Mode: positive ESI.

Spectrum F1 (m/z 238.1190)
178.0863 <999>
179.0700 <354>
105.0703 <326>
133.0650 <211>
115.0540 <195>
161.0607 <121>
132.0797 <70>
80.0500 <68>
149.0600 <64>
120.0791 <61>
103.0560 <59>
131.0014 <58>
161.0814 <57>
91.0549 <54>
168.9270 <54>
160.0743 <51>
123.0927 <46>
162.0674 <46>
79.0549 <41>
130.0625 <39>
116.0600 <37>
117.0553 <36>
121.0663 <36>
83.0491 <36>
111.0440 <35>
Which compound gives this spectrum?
Tentative formulas, best first: C11H16N3O3+ 0.58. The first would be C11H15N3O3 as [M+H]+. Under C11H16N3O3+: peaks explained: 179.0700 C10H11O3+, 178.0863 C10H12NO2+, 161.0607 C10H9O2+, 149.0600 C9H9O2+, 133.0650 C9H9O+, 123.0927 C7H11N2+, 115.0540 C9H7+, 105.0703 C8H9+, 91.0549 C7H7+, 80.0500 C5H6N+, 79.0549 C6H7+. Elutes at 177 s.

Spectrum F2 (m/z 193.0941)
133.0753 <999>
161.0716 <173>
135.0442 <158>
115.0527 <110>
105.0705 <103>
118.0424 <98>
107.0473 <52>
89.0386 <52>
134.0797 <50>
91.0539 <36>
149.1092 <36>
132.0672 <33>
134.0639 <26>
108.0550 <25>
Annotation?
Unknown. Elutes at 225 s.

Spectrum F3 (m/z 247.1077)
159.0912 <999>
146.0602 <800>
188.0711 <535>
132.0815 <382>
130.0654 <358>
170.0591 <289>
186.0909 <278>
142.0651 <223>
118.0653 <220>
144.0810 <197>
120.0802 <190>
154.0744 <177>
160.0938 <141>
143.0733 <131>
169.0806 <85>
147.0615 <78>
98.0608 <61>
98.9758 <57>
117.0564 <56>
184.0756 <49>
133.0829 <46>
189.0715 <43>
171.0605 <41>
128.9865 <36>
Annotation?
[M+H]+ of C13H14N2O3; best candidate, uncertain: Antineoplaston A10, O=C1CCC(NC(=O)Cc2ccccc2)C(=O)N1. The call may need more than this one scan. Elutes at 239 s.
Structure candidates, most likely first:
  Antineoplaston A10, O=C1CCC(NC(=O)Cc2ccccc2)C(=O)N1 as [M+H]+, p=53%
  Phenylacetylglutamine, NC(=O)CCC(NC(=O)Cc1ccccc1)C(=O)O as [M+H-H2O]+, p=5%
  none of these, p=42%
Assigned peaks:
  98.0608: C5H8NO+
  118.0653: C8H8N+
  120.0802: C8H10N+
  130.0654: C9H8N+
  132.0815: C9H10N+
  142.0651: C10H8N+
  143.0733: C10H9N+•
  144.0810: C10H10N+
  146.0602: C9H8NO+
  154.0744: C7H10N2O2+•
  159.0912: C10H11N2+ (C3H4O3 lost)
  184.0756: C12H10NO+ (CH5NO2 lost)
  186.0909: C12H12NO+ (CH3NO2 lost)
  188.0711: C11H10NO2+ (C2H5NO lost)

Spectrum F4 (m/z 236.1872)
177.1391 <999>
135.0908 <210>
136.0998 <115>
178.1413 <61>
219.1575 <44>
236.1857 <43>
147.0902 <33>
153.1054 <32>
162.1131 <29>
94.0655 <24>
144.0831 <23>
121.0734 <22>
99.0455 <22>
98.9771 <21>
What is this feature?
Ion formula probably C12H22N5+. The call may need more than this one scan. Elutes at 215 s.
Assigned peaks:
  135.0908: C8H11N2+
  136.0998: C8H12N2+•
  177.1391: C11H17N2+ (CH5N3 lost)
  236.1857: precursor

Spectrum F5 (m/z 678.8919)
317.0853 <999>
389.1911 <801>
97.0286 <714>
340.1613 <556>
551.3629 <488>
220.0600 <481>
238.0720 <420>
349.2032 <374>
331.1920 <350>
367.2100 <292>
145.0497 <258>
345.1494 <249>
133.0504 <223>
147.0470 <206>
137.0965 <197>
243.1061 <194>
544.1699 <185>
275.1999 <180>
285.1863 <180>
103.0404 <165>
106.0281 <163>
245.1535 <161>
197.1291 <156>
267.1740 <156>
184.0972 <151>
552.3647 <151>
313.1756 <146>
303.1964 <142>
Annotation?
Low-mass fragments fit 145.0497 C6H9O4+, 137.0965 C9H13O+, 97.0286 C5H5O2+. Elutes at 244 s.

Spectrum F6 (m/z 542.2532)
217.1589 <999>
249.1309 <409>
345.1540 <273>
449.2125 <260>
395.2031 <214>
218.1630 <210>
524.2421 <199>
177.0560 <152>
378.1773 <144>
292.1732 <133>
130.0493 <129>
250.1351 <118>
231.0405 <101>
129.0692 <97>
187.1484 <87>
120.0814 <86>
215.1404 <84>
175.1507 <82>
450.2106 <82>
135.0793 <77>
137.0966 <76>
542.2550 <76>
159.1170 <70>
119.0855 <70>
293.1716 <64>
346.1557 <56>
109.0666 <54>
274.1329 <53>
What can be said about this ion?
Ion C25H40N3O8S+, likely [M+H]+ of C25H39N3O8S; structure open. Elutes at 240 s.
Assigned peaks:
  119.0855: C9H11+
  120.0814: C8H10N+
  129.0692: C10H9+
  130.0493: C5H8NO3+
  137.0966: C9H13O+
  159.1170: C12H15+
  175.1507: C10H23S+
  187.1484: C14H19+
  217.1589: C15H21O+
  231.0405: C11H7N2O4+
  249.1309: C15H21OS+
  292.1732: C17H26NOS+
  293.1716: C12H25N2O6+
  345.1540: C16H25O8+
  378.1773: C23H26N2OS+•
  395.2031: C23H29N3OS+•
  449.2125: C23H33N2O5S+ (C2H7NO3 lost)
  524.2421: C25H38N3O7S+ (H2O lost)
  542.2550: precursor

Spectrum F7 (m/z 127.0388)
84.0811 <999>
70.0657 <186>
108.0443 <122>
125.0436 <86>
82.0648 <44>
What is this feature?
Unassigned. Elutes at 19 s.

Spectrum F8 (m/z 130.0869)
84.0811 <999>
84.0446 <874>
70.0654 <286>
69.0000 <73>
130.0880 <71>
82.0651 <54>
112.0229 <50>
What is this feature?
[M+H]+ of C6H11NO2; best candidate, uncertain: Pipecolic acid, O=C(O)C1CCCCN1. Likely class: Carboxylic acids and derivatives. Elutes at 21 s.
Structure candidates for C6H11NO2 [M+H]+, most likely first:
  Pipecolic acid, O=C(O)C1CCCCN1, p=69%
  none of these, p=31%
Assigned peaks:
  70.0654: C4H8N+ (C2H4O2 lost)
  82.0651: C5H8N+ (CH4O2 lost)
  84.0446: C4H6NO+ (C2H6O lost)
  84.0811: C5H10N+ (CH2O2 lost)

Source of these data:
Source given for the study: food metagenome
Mass spectrometer: maXis
Preparation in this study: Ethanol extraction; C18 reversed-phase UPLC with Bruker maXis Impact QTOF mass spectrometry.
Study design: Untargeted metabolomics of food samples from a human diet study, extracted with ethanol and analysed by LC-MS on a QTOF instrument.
Material: food
Method: C18 RP-UPLC, Bruker maXis Impact QTOF
Extract: ethanol
Project: ONR - Human Diet - QTOF
Repository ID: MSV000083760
